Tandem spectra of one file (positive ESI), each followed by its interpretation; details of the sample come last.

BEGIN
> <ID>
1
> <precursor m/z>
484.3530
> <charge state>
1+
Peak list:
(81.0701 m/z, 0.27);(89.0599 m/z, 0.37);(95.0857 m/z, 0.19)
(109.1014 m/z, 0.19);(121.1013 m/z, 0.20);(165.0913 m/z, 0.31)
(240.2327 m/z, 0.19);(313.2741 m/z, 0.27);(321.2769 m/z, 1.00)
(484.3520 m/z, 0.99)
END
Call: By mass alone: 165.0913 C10H13O2+, 109.1014 C8H13+, 95.0857 C7H11+, 89.0599 C4H9O2+, 81.0701 C6H9+. Commonly read as 89.0599 (polyethylene glycol unit), though other structures fit. No formula scored well. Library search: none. It comes off at 6.5 min.

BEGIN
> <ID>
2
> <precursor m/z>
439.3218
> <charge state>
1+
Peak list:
(57.0704 m/z, 0.21) = C4H9+;(81.0701 m/z, 0.26) = C6H9+;(89.0598 m/z, 0.23)
(93.0700 m/z, 0.17) = C7H9+;(95.0856 m/z, 0.20) = C7H11+;(107.0856 m/z, 0.19) = C8H11+
(109.1013 m/z, 0.22) = C8H13+;(121.1014 m/z, 0.30);(165.0913 m/z, 1.00) = C10H13O2+
(205.1227 m/z, 0.19) = C13H17O2+
END
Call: Ion formula probably C29H43O3+. Likely class: Prenol lipids. It comes off at 6.5 min.

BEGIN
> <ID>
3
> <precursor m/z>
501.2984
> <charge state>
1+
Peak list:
(69.0703 m/z, 0.05) = C5H9+;(81.0702 m/z, 0.14) = C6H9+;(83.0858 m/z, 0.04) = C6H11+
(95.0858 m/z, 0.10) = C7H11+;(107.0857 m/z, 0.04) = C8H11+;(109.1015 m/z, 0.12) = C8H13+
(165.0910 m/z, 0.06) = C10H13O2+;(204.8499 m/z, 0.04);(321.2755 m/z, 0.06)
(501.2983 m/z, 1.00) = C31H42NaO4+ (precursor)
END
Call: Ion C31H42NaO4+, likely [M+Na]+ of C31H42O4; structure open. Another ion of the same compound would help confirm this. It comes off at 6.5 min.

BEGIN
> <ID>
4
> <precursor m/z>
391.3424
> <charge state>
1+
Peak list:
(57.0704 m/z, 0.15) = C4H9+;(71.0859 m/z, 0.20) = C5H11+;(89.0599 m/z, 0.85)
(95.0856 m/z, 0.11) = C7H11+;(133.0862 m/z, 0.42);(149.0236 m/z, 1.00)
(150.0270 m/z, 0.11);(151.0968 m/z, 0.17) = C6H15O4+;(175.0613 m/z, 0.11)
(195.1229 m/z, 0.56) = C8H19O5+
END
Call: Ion formula C22H47O5+; adduct and structure open. Likely class: Organooxygen compounds. It comes off at 6.5 min.

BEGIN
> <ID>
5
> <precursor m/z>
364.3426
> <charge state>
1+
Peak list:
(57.0704 m/z, 0.02);(71.0859 m/z, 0.02);(85.1014 m/z, 0.01)
(89.0599 m/z, 0.82);(90.0632 m/z, 0.03);(107.0704 m/z, 0.05) = C4H11O3+
(133.0861 m/z, 0.14);(151.0968 m/z, 1.00) = C6H15O4+;(152.1001 m/z, 0.06)
END
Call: [M+NH4]+ of C20H42O4; a weak lead is 2-[2-(2-tetradecoxyethoxy)ethoxy]ethanol, CCCCCCCCCCCCCCOCCOCCOCCO or something close to it. Likely class: Organooxygen compounds. It comes off at 6.5 min.
Ranked candidates for C20H42O4 [M+NH4]+: 60% 2-[2-(2-tetradecoxyethoxy)ethoxy]ethanol, CCCCCCCCCCCCCCOCCOCCOCCO; 40% none of these

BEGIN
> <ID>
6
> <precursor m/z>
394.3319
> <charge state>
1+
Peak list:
(81.0701 m/z, 0.07) = C6H9+;(86.0966 m/z, 1.00) = C5H12N+;(87.0999 m/z, 0.04)
(89.0599 m/z, 0.23);(95.0857 m/z, 0.07) = C7H11+;(132.1021 m/z, 0.74) = C6H14NO2+
(133.0861 m/z, 0.11);(133.1056 m/z, 0.04);(195.1229 m/z, 0.20)
(348.3265 m/z, 0.04)
END
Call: Tentatively the lipid FA 18:2 amide of leucine (C24H43NO3, [M+H]+). It comes off at 6.5 min.

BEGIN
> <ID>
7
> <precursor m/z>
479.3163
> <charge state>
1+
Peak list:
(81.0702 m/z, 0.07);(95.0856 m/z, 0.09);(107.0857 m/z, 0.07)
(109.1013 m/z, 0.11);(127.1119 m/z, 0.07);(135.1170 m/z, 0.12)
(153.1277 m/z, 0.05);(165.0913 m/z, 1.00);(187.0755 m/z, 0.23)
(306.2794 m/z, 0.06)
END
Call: Candidate ion formulas, none certain: C31H43O4+ (92% of fragment height). Assuming C31H43O4+: assigned ions: 187.0755 C12H11O2+, 165.0913 C10H13O2+, 153.1277 C10H17O+, 135.1170 C10H15+, 127.1119 C8H15O+, 109.1013 C8H13+, 107.0857 C8H11+, 95.0856 C7H11+, 81.0702 C6H9+. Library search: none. It comes off at 6.4 min.

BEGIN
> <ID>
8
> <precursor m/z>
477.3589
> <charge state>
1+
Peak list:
(69.0703 m/z, 0.16) = C5H9+;(81.0702 m/z, 0.28) = C6H9+;(95.0857 m/z, 0.27) = C7H11+
(107.0857 m/z, 0.21) = C8H11+;(109.1014 m/z, 0.24) = C8H13+;(121.1014 m/z, 0.19)
(135.1171 m/z, 0.18) = C10H15+;(165.0912 m/z, 1.00) = C10H13O2+;(306.2795 m/z, 0.39)
(315.2299 m/z, 0.40)
END
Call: Ion formula probably C29H49O5+. It comes off at 6.5 min.
Ranked candidates for C29H48O5 [M+H]+: 12% CC1=C(C)C(=O)C(CCC(C)(O)CCCC(C)CCCC(C)CCCC(C)C(=O)O)=C(C)C1=O; 7% Cc1c(C)c2c(c(C)c1O)CCC(C)(CCCC(C)CCCC(C)(O)CCCC(C)C(=O)O)O2 (in silico); 81% none of these

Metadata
Species: Mus musculus
MS platform: Q Exactive
Preparation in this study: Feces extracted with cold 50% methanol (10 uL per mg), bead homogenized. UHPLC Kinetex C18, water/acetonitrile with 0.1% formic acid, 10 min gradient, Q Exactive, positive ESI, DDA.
Method: C18 positive mode DDA Q Exactive
Material: feces
Dataset: Maternal Infant Mouse Antibiotics
Tags: antibiotics, milk
MassIVE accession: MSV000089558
